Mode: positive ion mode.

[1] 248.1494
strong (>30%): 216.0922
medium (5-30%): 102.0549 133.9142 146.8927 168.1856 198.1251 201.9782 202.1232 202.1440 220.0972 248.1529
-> Best ion formula, uncertain: C11H22NO5+. This scan alone may not settle the call. tR 0.7 min.

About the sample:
Organism listed for the study: Homo sapiens
Instrument: Q Exactive
Preparation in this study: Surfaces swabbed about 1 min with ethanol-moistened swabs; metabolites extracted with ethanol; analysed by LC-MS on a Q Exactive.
Material: surface swab
Extract: ethanol
Setting: house
Data set: Homechem LCMS data
Repository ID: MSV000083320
